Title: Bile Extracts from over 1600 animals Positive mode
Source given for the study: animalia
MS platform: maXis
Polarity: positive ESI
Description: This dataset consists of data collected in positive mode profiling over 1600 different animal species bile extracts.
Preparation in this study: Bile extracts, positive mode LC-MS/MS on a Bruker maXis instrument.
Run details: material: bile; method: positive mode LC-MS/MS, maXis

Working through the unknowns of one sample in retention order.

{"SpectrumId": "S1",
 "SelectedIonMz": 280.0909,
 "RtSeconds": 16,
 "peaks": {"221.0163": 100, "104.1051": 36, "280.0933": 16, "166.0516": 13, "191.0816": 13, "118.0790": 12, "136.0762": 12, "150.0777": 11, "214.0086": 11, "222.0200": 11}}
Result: Tentatively Glycero-3-phosphocholine, C[N+](C)(C)CCOP(=O)([O-])OCC(O)CO (C8H20NO6P, [M+Na]+). Likely class: Glycerophospholipids.
Annotated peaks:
  280.0933 C8H20NNaO6P+ (precursor)
  221.0163 C5H11NaO6P+
  136.0762 C8H10NO+
  104.1051 C5H14NO+
Ranked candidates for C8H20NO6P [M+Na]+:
  Glycero-3-phosphocholine, C[N+](C)(C)CCOP(=O)([O-])OCC(O)CO 58%
  beta-glycerylphosphocholine, C[N+](C)(C)CCOP(=O)([O-])OC(CO)CO 13%
  not listed 29%

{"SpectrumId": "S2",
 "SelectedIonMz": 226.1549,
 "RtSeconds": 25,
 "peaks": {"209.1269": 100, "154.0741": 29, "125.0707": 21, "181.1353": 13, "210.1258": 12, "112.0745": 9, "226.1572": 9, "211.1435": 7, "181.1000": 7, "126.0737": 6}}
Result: Likely formula C11H19N3O2 ([M+H]+, ion C11H20N3O2+). Likely class: Carboxylic acids and derivatives.
Annotated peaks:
  209.1269 C11H17N2O2+
  125.0707 C6H9N2O+
  112.0745 C6H10NO+
Ranked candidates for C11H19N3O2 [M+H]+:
  NCCCCC1NC(=O)C2CCCN2C1=O 39%
  not listed 61%

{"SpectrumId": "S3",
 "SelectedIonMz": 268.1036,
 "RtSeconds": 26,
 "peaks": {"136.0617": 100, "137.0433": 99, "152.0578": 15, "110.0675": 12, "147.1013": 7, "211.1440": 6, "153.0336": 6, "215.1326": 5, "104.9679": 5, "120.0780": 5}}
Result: Likely Adenosine, Nc1ncnc2c1ncn2C1OC(CO)C(O)C1O (C10H13N5O4, [M+H]+). Likely class: Purine nucleosides.
Annotated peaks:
  136.0617 C5H6N5+ protonated adenine
Ranked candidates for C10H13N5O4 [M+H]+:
  Adenosine, Nc1ncnc2c1ncn2C1OC(CO)C(O)C1O 77%
  not listed 23%

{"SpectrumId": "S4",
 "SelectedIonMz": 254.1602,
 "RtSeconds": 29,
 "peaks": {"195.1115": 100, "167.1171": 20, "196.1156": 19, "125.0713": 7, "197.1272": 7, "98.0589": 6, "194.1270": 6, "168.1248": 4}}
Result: Tentatively Verpacamide A, NC(N)=NCCCC1NC(=O)C2CCCN2C1=O or a related isomer (C11H19N5O2, [M+H]+). Likely class: Carboxylic acids and derivatives.
Annotated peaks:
  197.1272 C10H17N2O2+
  195.1115 C10H15N2O2+
  194.1270 C10H16N3O+
  167.1171 C9H15N2O+
  125.0713 C6H9N2O+
  98.0589 C5H8NO+
Ranked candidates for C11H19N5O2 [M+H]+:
  Verpacamide A, NC(N)=NCCCC1NC(=O)C2CCCN2C1=O 66%
  not listed 34%

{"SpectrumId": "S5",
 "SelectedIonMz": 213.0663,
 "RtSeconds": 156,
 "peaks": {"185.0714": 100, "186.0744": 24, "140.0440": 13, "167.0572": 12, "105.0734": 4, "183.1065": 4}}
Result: Likely formula C12H8N2O2 ([M+H]+, ion C12H9N2O2+). This scan alone may not settle the call.
Annotated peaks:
  185.0714 C11H9N2O+
Ranked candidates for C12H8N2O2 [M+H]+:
  9H-beta-carboline-3-carboxylic acid, O=C(O)c1cc2c3ccccc3nc-2c[nH]1 11%
  9H-pyrido[3,4-b]indole-3-carboxylic acid, O=C(O)c1cc2c(cn1)[nH]c1ccccc12 4%
  not listed 85%

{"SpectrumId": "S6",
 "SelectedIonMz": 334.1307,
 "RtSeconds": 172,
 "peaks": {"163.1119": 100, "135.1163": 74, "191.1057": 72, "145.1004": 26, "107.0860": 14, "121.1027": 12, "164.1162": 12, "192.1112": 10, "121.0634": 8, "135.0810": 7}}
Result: Best ion formula, uncertain: C14H24NO6S+.
Annotated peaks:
  191.1057 C12H15O2+
  163.1119 C11H15O+
  145.1004 C11H13+
  135.1163 C10H15+
  135.0810 C9H11O+
  121.0634 C8H9O+
  107.0860 C8H11+

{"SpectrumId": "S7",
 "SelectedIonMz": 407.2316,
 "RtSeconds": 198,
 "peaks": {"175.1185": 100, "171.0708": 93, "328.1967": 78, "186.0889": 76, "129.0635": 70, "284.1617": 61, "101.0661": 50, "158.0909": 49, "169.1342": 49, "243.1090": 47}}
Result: Low-mass fragments fit 169.1342 C9H17N2O+. No formula scored well. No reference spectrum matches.

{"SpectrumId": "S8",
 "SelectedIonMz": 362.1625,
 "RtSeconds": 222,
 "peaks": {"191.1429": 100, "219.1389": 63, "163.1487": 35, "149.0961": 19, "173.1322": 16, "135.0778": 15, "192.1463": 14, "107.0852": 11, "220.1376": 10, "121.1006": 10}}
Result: Best ion formula, uncertain: C16H28NO6S+.
Annotated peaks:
  220.1376 C10H22NO2S+
  191.1429 C13H19O+
  173.1322 C13H17+
  163.1487 C12H19+
  149.0961 C10H13O+
  121.1006 C9H13+
  107.0852 C8H11+

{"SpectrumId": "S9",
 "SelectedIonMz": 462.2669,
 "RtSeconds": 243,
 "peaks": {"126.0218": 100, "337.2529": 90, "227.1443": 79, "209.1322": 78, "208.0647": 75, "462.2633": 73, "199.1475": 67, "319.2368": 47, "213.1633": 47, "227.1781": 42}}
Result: Best ion formula, uncertain: C26H40NO4S+.
Annotated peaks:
  462.2633 C26H40NO4S+ (precursor)
  227.1781 C17H23+
  213.1633 C16H21+
  209.1322 C16H17+
  208.0647 C7H14NO4S+
  199.1475 C15H19+
  126.0218 C2H8NO3S+

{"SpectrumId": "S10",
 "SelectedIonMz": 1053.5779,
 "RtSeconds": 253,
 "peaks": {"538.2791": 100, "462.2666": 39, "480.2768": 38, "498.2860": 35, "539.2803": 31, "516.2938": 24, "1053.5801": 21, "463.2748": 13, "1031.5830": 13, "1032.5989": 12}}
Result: The ion is C52H90N2NaO14S2+.

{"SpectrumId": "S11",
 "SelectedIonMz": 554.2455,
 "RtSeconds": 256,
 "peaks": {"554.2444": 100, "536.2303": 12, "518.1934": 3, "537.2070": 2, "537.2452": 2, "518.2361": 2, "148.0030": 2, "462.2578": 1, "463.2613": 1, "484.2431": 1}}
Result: Best ion formula, uncertain: C29H36N3O8+. This scan alone may not settle the call.

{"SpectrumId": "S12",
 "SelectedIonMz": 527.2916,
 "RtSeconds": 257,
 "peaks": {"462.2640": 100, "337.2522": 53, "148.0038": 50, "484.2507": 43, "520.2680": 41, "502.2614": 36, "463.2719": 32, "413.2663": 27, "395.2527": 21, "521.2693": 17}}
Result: Mass differences fit CH2O2 + H2O to 463.2719, C5H8O4 to 395.2527. No formula scored well. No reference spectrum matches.

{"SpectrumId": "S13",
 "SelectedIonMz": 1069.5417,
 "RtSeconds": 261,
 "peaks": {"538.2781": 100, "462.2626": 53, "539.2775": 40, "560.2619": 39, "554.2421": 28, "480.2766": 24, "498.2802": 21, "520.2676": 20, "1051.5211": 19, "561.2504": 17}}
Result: The ion is C52H90KN2O14S2+. This ion alone may not settle the call. Much of the strong signal is not assigned to this ion.

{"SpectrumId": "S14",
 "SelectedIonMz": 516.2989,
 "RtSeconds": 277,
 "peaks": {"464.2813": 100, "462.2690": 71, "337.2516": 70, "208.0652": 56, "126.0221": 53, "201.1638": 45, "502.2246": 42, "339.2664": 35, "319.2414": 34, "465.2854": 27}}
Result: The ion is C26H46NO7S+. Likely class: Steroids and steroid derivatives.
Annotated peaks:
  462.2690 C26H40NO4S+
  339.2664 C24H35O+
  201.1638 C15H21+
  126.0221 C2H8NO3S+

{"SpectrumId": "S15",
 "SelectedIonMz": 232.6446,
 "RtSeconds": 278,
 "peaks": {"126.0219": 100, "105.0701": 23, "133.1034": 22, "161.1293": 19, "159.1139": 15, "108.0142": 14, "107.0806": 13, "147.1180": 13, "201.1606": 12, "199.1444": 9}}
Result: No formula scored well. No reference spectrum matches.

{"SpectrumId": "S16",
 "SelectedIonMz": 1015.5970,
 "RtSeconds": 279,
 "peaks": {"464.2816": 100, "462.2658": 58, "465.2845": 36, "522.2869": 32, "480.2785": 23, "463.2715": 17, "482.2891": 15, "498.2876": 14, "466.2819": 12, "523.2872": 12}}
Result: Best ion formula, uncertain: C54H88NaO16+. This ion alone may not settle the call. Much of the strong signal is not assigned to this ion.

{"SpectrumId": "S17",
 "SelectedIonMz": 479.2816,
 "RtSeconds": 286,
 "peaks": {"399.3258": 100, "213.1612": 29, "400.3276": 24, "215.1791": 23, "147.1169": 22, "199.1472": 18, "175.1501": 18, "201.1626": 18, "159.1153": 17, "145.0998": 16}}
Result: Likely formula C27H46O7S ([M+H-2H2O]+, ion C27H43O5S+). Likely class: Steroids and steroid derivatives.
Annotated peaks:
  399.3258 C27H43O2+
  215.1791 C16H23+
  213.1612 C16H21+
  201.1626 C15H21+
  199.1472 C15H19+
  175.1501 C10H23S+
  159.1153 C12H15+
  147.1169 C11H15+
  145.0998 C11H13+

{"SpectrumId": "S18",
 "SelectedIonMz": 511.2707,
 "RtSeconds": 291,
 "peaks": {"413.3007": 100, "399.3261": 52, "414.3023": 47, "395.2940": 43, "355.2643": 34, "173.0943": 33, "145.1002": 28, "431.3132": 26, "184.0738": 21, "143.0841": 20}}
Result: Best ion formula, uncertain: C27H43O7S+.
Annotated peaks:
  431.3132 C27H43O4+
  413.3007 C27H41O3+
  395.2940 C24H43O2S+
  173.0943 C12H13O+
  145.1002 C11H13+
  143.0841 C11H11+

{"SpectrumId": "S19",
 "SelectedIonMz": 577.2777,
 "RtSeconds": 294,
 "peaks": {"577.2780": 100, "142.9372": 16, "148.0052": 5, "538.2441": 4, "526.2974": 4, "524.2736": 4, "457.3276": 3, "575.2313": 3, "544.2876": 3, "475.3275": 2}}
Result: No formula scored well. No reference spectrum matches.

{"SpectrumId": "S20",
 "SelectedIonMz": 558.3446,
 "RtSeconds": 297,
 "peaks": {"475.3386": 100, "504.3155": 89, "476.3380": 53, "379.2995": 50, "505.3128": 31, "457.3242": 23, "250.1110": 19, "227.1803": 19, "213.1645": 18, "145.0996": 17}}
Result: Tentatively CC(CCCC(C)C1CCC2C3C(O)CC4CC(O)CCC4(C)C3CC(O)C12C)C(=O)NCCS(=O)(=O)O or a related isomer (C29H51NO7S, [M+H]+). Likely class: Steroids and steroid derivatives.
Annotated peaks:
  505.3128 C26H49O7S+
  504.3155 C29H46NO4S+
  250.1110 C10H20NO4S+
  145.0996 C11H13+
Ranked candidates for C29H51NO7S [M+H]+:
  CC(CCCC(C)C1CCC2C3C(O)CC4CC(O)CCC4(C)C3CC(O)C12C)C(=O)NCCS(=O)(=O)O 39%
  not listed 61%

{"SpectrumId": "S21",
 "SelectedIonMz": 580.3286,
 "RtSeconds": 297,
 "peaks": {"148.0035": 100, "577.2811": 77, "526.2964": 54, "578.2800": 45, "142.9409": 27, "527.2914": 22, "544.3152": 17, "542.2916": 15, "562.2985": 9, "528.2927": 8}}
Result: Best ion formula, uncertain: C29H51NNaO7S+.
Annotated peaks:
  142.9409 C2NaO4S+

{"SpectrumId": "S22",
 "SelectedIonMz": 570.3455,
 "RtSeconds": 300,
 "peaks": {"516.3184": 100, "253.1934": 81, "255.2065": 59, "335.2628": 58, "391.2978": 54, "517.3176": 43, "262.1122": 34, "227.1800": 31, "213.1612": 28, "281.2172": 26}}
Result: Likely formula C30H51NO7S ([M+H]+, ion C30H52NO7S+). Likely class: Steroids and steroid derivatives.
Annotated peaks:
  517.3176 C27H49O7S+
  262.1122 C11H20NO4S+
  253.1934 C19H25+
  213.1612 C16H21+
Ranked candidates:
  CC(C=CC(C)C1CCC2C3C(O)CC4CC(O)CCC4(C)C3CC(O)C12C)C(C)C(=O)NCCS(=O)(=O)O as [M+H]+ (in silico) 10%
  CC(CCC(C)(O)C(C)C(=O)NCCS(=O)(=O)O)C1CCC2C3C(O)CC4CC(O)CCC4(C)C3CC(O)C12C as [M+H-H2O]+ (in silico) 4%
  not listed 86%

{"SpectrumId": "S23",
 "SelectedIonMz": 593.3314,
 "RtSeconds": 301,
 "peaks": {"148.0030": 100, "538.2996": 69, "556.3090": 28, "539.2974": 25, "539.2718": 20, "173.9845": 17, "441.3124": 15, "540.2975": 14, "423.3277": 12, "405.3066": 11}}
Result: Best ion formula, uncertain: C30H51NNaO7S+. The selected precursor is its M+1 isotope peak.

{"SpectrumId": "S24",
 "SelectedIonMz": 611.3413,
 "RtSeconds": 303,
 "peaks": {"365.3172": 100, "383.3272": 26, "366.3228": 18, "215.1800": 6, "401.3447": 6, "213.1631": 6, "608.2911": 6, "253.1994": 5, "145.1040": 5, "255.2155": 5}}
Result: Best ion formula, uncertain: C32H51O11+. This ion alone may not settle the call.
Annotated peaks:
  383.3272 C27H43O+
  365.3172 C27H41+
  215.1800 C16H23+
  213.1631 C16H21+

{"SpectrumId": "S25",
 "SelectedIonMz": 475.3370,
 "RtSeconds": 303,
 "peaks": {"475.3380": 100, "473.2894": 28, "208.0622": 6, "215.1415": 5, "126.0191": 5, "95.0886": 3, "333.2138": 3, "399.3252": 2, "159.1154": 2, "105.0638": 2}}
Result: Best ion formula, uncertain: C29H47O5+. This scan alone may not settle the call.

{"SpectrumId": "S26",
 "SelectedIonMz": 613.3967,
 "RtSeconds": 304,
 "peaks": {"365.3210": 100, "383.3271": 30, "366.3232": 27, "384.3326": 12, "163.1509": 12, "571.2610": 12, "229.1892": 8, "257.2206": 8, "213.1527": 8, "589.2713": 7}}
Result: Best ion formula, uncertain: C33H57O10+. This scan alone may not settle the call. Much of the strong signal is not assigned to this ion.

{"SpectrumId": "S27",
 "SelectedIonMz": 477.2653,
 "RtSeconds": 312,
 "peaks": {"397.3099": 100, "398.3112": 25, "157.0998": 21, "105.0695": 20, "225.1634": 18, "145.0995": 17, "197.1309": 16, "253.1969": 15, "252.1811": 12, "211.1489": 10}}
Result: Best ion formula, uncertain: C27H41O5S+. This ion alone may not settle the call.
Annotated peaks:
  397.3099 C27H41O2+
  253.1969 C16H29S+
  225.1634 C17H21+
  197.1309 C15H17+
  157.0998 C12H13+
  145.0995 C11H13+
  105.0695 C8H9+

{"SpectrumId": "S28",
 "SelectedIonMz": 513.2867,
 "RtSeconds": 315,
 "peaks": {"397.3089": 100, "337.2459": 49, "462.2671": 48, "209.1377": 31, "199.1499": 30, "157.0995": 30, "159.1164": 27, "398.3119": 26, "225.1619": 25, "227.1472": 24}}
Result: Best ion formula, uncertain: C27H45O7S+. Likely class: Steroids and steroid derivatives.
Annotated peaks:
  397.3089 C24H45O2S+
  227.1472 C13H23OS+
  225.1619 C17H21+
  209.1377 C9H21O5+
  199.1499 C12H23S+
  159.1164 C12H15+
  157.0995 C12H13+

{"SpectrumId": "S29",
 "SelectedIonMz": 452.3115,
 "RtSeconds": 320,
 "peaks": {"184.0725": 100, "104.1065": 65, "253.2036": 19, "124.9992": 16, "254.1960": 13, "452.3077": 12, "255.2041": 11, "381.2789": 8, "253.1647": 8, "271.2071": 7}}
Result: Tentatively the lipid LPC O-14:1 (C22H46NO6P, [M+H]+).
Annotated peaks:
  452.3077 C22H47NO6P+ (precursor)
  271.2071 C19H27O+
  184.0725 C5H15NO4P+
  124.9992 C2H6O4P+
  104.1065 C5H14NO+

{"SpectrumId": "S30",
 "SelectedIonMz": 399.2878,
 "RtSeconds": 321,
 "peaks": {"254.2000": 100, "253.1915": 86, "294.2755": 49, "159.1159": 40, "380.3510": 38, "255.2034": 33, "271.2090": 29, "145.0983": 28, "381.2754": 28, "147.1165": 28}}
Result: Likely formula C26H42O5 ([M+H-2H2O]+, ion C26H39O3+). Likely class: Steroids and steroid derivatives.
Annotated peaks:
  381.2754 C26H37O2+
  253.1915 C19H25+
  159.1159 C12H15+
  147.1165 C11H15+
